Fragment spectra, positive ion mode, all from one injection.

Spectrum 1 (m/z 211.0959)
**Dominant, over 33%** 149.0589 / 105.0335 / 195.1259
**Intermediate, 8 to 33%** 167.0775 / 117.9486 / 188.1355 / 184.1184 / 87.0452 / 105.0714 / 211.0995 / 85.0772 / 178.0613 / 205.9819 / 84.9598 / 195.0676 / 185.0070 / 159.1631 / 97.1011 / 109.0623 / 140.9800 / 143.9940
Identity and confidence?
Composition C11H15O4+; not identified further. A better scan would help confirm this. Observed at 5.8 min.

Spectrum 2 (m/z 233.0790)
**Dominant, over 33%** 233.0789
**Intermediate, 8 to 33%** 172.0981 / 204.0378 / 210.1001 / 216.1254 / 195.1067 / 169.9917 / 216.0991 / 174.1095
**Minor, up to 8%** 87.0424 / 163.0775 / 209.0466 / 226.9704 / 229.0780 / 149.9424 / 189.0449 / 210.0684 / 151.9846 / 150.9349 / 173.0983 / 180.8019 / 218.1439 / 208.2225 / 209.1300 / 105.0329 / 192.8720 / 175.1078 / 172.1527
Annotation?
Tentative composition C11H14NaO4+. This ion alone may not settle the call. Observed at 5.7 min.

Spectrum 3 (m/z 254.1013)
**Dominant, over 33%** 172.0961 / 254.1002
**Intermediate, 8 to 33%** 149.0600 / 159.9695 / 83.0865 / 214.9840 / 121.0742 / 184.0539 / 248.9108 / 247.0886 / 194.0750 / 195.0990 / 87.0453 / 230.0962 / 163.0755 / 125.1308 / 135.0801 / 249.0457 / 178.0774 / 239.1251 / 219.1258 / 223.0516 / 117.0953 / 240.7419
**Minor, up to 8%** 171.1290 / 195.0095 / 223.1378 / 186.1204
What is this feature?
Tentative composition C10H17NNaO5+. A better scan would help confirm this. Observed at 5.7 min.

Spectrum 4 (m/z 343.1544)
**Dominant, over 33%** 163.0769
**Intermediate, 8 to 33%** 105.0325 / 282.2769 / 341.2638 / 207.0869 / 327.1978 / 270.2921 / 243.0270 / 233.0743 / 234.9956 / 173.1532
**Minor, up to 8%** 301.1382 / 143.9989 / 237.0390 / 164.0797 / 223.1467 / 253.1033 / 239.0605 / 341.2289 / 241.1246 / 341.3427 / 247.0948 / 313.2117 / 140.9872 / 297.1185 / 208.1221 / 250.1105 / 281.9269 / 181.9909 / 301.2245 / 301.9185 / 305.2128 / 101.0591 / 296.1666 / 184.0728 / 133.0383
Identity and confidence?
[M+H]+ of C20H22O5; probably Di(propylene glycol) dibenzoate, CC(COCC(C)OC(=O)c1ccccc1)OC(=O)c1ccccc1 or a near isomer. Observed at 5.7 min.
Fragment ions: 101.0591: C5H9O2+ | 105.0325: C7H5O+ | 163.0769: C10H11O2+ | 223.1467: C17H19+ | 241.1246: C16H17O2+ | 243.0270: C13H7O5+ | 247.0948: C14H15O4+ (C6H8O lost) | 253.1033: C20H13+ (H10O5 lost)
Possible structures for C20H22O5 [M+H]+ (probability): Di(propylene glycol) dibenzoate, CC(COCC(C)OC(=O)c1ccccc1)OC(=O)c1ccccc1, p=43% | 3-(3-benzoyloxypropoxy)propyl benzoate, O=C(OCCCOCCCOC(=O)c1ccccc1)c1ccccc1, p=6% | 2-(2-benzoyloxypropoxy)propyl benzoate, CC(COC(=O)c1ccccc1)OCC(C)OC(=O)c1ccccc1, p=4% | not listed, p=47%

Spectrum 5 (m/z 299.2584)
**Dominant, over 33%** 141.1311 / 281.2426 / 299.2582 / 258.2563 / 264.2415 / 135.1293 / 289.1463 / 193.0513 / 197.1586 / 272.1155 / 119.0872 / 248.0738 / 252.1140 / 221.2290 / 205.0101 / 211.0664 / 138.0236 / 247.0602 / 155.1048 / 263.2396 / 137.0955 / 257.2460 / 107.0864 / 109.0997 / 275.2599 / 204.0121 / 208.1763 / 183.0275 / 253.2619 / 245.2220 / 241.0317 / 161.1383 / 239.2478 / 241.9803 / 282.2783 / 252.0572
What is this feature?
Tentative composition C18H35O3+. Some main peaks are unassigned, so the spectrum may be mixed. Observed at 5.7 min.

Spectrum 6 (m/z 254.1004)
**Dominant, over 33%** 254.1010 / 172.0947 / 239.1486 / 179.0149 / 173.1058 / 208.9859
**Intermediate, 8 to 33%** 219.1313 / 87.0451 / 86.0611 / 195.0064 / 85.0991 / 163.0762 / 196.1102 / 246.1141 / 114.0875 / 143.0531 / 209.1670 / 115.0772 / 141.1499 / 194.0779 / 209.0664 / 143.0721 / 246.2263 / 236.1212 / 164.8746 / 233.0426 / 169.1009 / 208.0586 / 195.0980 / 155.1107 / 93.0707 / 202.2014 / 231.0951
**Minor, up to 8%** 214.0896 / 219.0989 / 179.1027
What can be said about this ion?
Tentative composition C10H17NNaO5+. A better scan would help confirm this. Observed at 5.7 min.

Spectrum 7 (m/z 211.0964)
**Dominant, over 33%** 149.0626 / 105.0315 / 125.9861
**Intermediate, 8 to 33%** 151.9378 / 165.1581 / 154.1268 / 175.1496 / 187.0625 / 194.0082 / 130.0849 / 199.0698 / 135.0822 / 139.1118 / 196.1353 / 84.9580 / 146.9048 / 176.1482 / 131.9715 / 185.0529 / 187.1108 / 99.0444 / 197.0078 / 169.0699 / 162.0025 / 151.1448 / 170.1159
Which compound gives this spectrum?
Tentative composition C11H15O4+. A better scan would help confirm this. Some main peaks are unassigned, so the spectrum may be mixed. Observed at 5.7 min.

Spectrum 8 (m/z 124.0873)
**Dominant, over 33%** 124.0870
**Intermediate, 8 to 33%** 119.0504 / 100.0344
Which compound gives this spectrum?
Tentative composition C6H10N3+. A better scan would help confirm this. Observed at 5.7 min.

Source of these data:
Organism or sample type: Homo sapiens
Mass spectrometer: maXis (Bruker Daltonics maXis series)
Preparation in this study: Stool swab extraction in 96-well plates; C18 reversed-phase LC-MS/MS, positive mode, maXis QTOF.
Material: human stool
Dataset: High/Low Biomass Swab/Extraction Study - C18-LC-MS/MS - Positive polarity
Tags: HighBiomass, LowBiomass
